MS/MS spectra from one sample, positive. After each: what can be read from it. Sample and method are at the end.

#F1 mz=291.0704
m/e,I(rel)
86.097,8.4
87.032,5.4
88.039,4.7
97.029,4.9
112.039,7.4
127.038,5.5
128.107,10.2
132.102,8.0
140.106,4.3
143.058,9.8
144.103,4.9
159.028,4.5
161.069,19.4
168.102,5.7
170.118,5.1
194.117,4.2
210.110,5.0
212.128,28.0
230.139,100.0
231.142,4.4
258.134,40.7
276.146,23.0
The ion is C10H12N4NaO5+. Some main peaks are unassigned, so the spectrum may be mixed. tR 0.4 min.

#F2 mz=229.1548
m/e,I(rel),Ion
70.066,12.0,
96.083,4.8,
97.081,4.7,
110.071,25.3,
114.054,8.9,C5H8NO2+
124.078,7.0,
142.086,100.0,C7H12NO2+ (C4H9NO lost)
143.088,5.8,
229.155,87.8,precursor
Likely Tmap, CC(C(=O)N1CCCC1C(=O)[O-])[N+](C)(C)C (C11H21N2O3, [M]+). A better scan would help confirm this. (p = 0.73). tR 0.4 min.
Candidates for C11H20N2O3 [M]+, with the chance of each: Tmap, CC(C(=O)N1CCCC1C(=O)[O-])[N+](C)(C)C (0.73) | not listed (0.27)

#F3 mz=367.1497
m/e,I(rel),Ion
130.065,20.7,C9H8N+ indolylmethyl (quinolinium)
132.080,20.4,C9H10N+
143.073,5.2,
144.080,32.8,C10H10N+
146.060,71.2,C9H8NO+
156.081,23.8,C11H10N+
158.093,5.5,
168.081,9.4,C12H10N+
170.062,10.2,
172.060,16.1,C7H10NO4+
183.092,10.5,C12H11N2+
188.071,100.0,C11H10NO2+
189.075,5.9,
202.085,8.5,
218.067,12.9,
229.097,31.3,C13H13N2O2+
230.092,8.4,
258.110,11.4,C12H18O6+•
276.126,16.7,
303.131,13.5,C13H21NO7+•
332.114,17.0,C17H18NO6+ (H2O + NH3 lost)
349.140,5.8,C17H21N2O6+ (H2O lost)
Likely 1-beta-D-Glucopyranosyl-L-tryptophan, NC(Cc1cn(C2OC(CO)C(O)C(O)C2O)c2ccccc12)C(=O)O (C17H22N2O7, [M+H]+). (p = 0.71). tR 0.8 min.
Candidates for C17H22N2O7 [M+H]+, with the chance of each: 1-beta-D-Glucopyranosyl-L-tryptophan, NC(Cc1cn(C2OC(CO)C(O)C(O)C2O)c2ccccc12)C(=O)O (0.71) | Tryptophan 2-C-mannoside, NC(Cc1c(C2OC(CO)C(O)C(O)C2O)[nH]c2ccccc12)C(=O)O (0.09) | not listed (0.20)

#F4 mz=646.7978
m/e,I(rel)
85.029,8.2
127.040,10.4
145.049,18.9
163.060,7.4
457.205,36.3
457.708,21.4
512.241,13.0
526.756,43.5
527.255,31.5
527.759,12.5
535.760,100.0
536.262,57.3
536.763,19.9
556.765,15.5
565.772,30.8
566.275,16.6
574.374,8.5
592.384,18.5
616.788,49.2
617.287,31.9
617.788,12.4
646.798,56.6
Losses from the precursor: CH2O to 616.788. Fragments with one fitting formula: 145.049 C6H9O4+. tR 4.0 min.

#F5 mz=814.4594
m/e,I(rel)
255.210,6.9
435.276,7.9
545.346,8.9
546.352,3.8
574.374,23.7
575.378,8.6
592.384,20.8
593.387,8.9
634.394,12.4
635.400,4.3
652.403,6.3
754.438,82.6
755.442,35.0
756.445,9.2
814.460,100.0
Losses from the precursor: C2H4O2 to 754.438, C6H12O6 to 634.394. tR 4.0 min.

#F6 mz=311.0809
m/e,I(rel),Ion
92.050,17.1,C6H6N+
108.044,38.0,C6H6NO+
110.060,4.3,C6H8NO+
127.050,4.3,C5H7N2O2+
141.053,4.7,
154.061,10.9,C6H8N3O2+
155.069,8.5,
156.011,37.2,C6H6NO2S+
156.077,100.0,C6H10N3O2+
157.079,7.3,
173.058,7.9,
218.024,6.8,C6H8N3O4S+ (C6H7N lost)
230.078,4.1,
245.103,9.1,C12H13N4O2+ (H2O2S lost)
311.080,16.6,precursor
Likely Sulfadimethoxine, COc1cc(NS(=O)(=O)c2ccc(N)cc2)nc(OC)n1 (C12H14N4O4S, [M+H]+). Likely class: Benzene and substituted derivatives. (p = 0.79). tR 4.4 min.
Candidates for C12H14N4O4S [M+H]+, with the chance of each: Sulfadimethoxine, COc1cc(NS(=O)(=O)c2ccc(N)cc2)nc(OC)n1 (0.79) | sulphamoprine, COc1cc(OC)nc(NS(=O)(=O)c2ccc(N)cc2)n1 (0.09) | Sulfadoxine, COc1ncnc(NS(=O)(=O)c2ccc(N)cc2)c1OC (0.05) | not listed (0.07)

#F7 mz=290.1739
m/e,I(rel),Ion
122.035,5.6,
131.050,5.2,
137.059,100.0,C8H9O2+
138.064,6.5,
138.092,18.1,C8H12NO+
141.004,5.3,
145.051,5.7,
152.112,6.3,
171.046,7.2,
203.071,28.7,
204.069,7.2,
288.162,5.4,
290.173,25.6,precursor
Tentative composition C17H24NO3+. A better scan would help confirm this. (p = 0.85). tR 5.3 min.

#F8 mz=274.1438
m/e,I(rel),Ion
124.076,19.6,C7H10NO+
135.044,100.0,C8H7O2+ methylenedioxybenzyl or methoxybenzoyl
136.048,9.8,
139.099,5.7,
274.143,18.8,precursor
Likely Piperamide-C5:1, O=C(C=CCCc1ccc2c(c1)OCO2)N1CCCC1 (C16H19NO3, [M+H]+). (p = 0.71). tR 5.5 min.
Candidates for C16H19NO3 [M+H]+, with the chance of each: Piperamide-C5:1, O=C(C=CCCc1ccc2c(c1)OCO2)N1CCCC1 (0.71) | not listed (0.29)

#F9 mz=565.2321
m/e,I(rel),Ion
294.110,100.0,C16H17NNaO3+
295.113,18.4,
296.124,4.5,
312.122,10.4,C18H18NO4+
Tentative composition C32H34N2NaO6+. (p = 0.88). tR 5.6 min.

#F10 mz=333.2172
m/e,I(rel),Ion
135.044,40.2,C8H7O2+
138.091,8.6,C8H12NO+
288.159,100.0,C17H22NO3+ (C2H7N lost)
289.162,16.5,
Tentative composition C19H29N2O3+. (p = 0.73). tR 5.9 min.

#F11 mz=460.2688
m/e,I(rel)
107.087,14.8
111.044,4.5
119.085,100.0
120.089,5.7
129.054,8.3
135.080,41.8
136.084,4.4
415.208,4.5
Fragments with one fitting formula: 135.080 C9H11O+, 129.054 C6H9O3+, 119.085 C9H11+. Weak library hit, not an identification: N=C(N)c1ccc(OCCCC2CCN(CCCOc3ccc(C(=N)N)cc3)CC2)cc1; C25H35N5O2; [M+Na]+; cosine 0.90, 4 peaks. tR 6.3 min.

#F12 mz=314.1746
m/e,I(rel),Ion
103.054,13.3,C8H7+
131.049,100.0,C9H7O+
132.050,8.0,
135.042,8.1,
138.093,23.2,
153.113,4.1,
161.059,27.2,C10H9O2+
187.078,6.7,
201.088,4.6,
314.176,19.5,precursor
The ion is C19H24NO3+. Likely class: Benzodioxoles. A better scan would help confirm this. (p = 0.97). tR 6.4 min.

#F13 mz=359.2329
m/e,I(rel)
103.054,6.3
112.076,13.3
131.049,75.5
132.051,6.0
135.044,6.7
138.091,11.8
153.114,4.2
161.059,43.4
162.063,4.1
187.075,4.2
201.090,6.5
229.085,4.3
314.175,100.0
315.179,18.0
Losses from the precursor: C2H7N to 314.175. Candidate ion formulas, none certain: C21H31N2O3+ (68% of fragment height). If right, neutral C21H30N2O3, [M+H]+. If C21H31N2O3+: fragment formulas: 314.175 C19H24NO3+, 187.075 C12H11O2+, 161.059 C10H9O2+, 138.091 C8H12NO+, 135.044 C8H7O2+, 131.049 C9H7O+, 112.076 C6H10NO+, 103.054 C8H7+. tR 6.5 min.

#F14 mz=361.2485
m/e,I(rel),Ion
86.097,12.9,C5H12N+
112.076,18.7,C6H10NO+
135.044,100.0,C8H7O2+
136.045,6.8,
154.122,4.2,C9H16NO+
159.081,4.2,
168.138,11.1,C10H18NO+
187.071,8.4,
189.090,5.1,C12H13O2+
194.155,16.8,
201.090,5.3,C13H13O2+
213.091,15.8,
231.101,12.6,C14H15O3+
316.190,84.8,C19H26NO3+ (C2H7N lost)
317.194,18.2,
C21H33N2O3+; most likely C21H32N2O3 as [M+H]+. No structure assigned. Likely class: Benzodioxoles. (p = 0.75). tR 6.7 min.

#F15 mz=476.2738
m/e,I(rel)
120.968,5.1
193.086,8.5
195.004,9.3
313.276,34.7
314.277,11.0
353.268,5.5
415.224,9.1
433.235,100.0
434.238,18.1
The ion is C21H44NNaO7P+. This ion alone may not settle the call. tR 7.0 min.

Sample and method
Source given for the study: food metagenome
Instrument: maXis
Preparation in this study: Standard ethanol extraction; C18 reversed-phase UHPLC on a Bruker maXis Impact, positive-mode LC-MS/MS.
Material: Ground fresh Chili Paste
Extract: ethanol
Method: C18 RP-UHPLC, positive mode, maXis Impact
Study: GFOP - Food - Plate10 complex condiments
